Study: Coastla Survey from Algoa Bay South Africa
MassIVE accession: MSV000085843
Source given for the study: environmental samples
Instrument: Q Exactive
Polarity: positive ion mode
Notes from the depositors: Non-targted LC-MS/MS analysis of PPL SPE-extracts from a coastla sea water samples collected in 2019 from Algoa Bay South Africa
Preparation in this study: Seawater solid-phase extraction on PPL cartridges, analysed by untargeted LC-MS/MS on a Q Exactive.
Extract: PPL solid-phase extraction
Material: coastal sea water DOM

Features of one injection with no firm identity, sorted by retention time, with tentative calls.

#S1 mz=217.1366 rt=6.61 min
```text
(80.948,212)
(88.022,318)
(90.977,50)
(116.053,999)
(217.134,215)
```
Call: C10H21N2OS+; most likely C10H20N2OS as [M+H]+. No structure assigned. Confidence 0.73.
Peaks:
88.022: C3H6NS+
116.053: C5H10NS+

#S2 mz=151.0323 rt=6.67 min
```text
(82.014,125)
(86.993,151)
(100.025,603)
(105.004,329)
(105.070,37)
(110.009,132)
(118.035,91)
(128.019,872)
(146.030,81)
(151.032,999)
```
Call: Best ion formula, uncertain: C7H7N2S+. May be an in-source fragment. Much of the strong signal is not assigned to this ion.

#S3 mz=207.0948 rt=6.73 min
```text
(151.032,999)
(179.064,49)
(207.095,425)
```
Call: C11H15N2S+; most likely C11H14N2S as [M+H]+. No structure assigned. Confidence 0.90.
Peaks:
151.032: C7H7N2S+
179.064: C9H11N2S+
207.095: C11H15N2S+ precursor

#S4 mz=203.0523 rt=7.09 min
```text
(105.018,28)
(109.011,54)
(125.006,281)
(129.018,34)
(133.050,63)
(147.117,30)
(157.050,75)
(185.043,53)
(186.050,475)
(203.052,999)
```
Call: [M+H]+ of C12H10OS; best candidate, uncertain: Diphenylsulfoxide, [O-][S+](c1ccccc1)c1ccccc1. Confidence 0.62.
Chance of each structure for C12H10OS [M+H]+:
Diphenylsulfoxide, [O-][S+](c1ccccc1)c1ccccc1 0.62
none of these 0.38
Peaks:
109.011: C6H5S+
125.006: C6H5OS+
185.043: C12H9S+
186.050: C12H10S+•
203.052: C12H11OS+ precursor

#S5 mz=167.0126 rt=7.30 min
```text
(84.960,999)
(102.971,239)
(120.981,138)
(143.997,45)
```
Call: Reads as calcium adduct ion (CaC5H7N2O2+). Confidence 0.89.

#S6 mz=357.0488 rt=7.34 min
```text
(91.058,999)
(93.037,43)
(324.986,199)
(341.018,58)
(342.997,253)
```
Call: Tentative formulas, best first: C15H18ClN2O2S2+ 0.27. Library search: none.

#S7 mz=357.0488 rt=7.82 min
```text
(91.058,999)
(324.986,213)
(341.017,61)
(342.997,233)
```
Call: Tentative formulas, best first: C15H18ClN2O2S2+ 0.22. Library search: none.

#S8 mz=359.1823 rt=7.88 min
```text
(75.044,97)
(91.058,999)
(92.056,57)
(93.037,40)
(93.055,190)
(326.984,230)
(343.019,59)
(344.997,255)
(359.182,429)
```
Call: Best ion formula, uncertain: C19H28NaO5+. Another ion of the same compound would help confirm this. Much of the strong signal is not assigned to this ion.

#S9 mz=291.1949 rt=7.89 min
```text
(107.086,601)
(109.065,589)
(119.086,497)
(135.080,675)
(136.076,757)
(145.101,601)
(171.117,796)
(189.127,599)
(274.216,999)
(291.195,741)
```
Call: C18H27O3+; most likely C18H26O3 as [M+H]+. No structure assigned. Confidence 0.81.
Peaks:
107.086: C8H11+
109.065: C7H9O+
119.086: C9H11+
135.080: C9H11O+
145.101: C11H13+
171.117: C13H15+
189.127: C13H17O+
291.195: C18H27O3+ precursor

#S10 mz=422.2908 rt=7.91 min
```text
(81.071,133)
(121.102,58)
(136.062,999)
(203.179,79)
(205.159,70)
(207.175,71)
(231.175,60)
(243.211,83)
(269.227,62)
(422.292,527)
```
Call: Fragments with one fitting formula: 136.062 C5H6N5+, 121.102 C9H13+. Tentative formulas, best first: C25H36N5O+ 0.42. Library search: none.

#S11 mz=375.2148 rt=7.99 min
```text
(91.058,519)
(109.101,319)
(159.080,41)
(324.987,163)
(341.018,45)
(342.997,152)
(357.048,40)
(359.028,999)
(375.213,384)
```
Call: Reads as siloxane background ion. Confidence 0.95.

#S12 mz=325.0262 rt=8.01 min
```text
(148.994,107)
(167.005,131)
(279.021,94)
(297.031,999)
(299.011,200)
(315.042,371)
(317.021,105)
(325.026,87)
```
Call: Reads as calcium adduct ion (CaC9H17O8S+). Confidence 0.63.

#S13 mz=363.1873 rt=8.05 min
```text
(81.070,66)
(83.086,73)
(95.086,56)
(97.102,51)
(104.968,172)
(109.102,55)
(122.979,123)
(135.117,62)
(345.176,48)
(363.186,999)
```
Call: Fragments with one fitting formula: 135.117 C10H15+, 109.102 C8H13+, 97.102 C7H13+, 95.086 C7H11+, 83.086 C6H11+, 81.070 C6H9+. Formula: undetermined. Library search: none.

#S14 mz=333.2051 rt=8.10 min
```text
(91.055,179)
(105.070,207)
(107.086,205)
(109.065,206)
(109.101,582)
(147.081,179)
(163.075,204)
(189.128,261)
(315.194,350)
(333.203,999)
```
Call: Fragments with one fitting formula: 109.101 C8H13+, 109.065 C7H9O+, 107.086 C8H11+, 105.070 C8H9+, 91.055 C7H7+. Formula: undetermined. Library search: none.

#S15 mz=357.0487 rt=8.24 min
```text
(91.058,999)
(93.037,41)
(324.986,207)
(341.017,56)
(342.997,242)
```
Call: Tentative formulas, best first: C15H18ClN2O2S2+ 0.25. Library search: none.
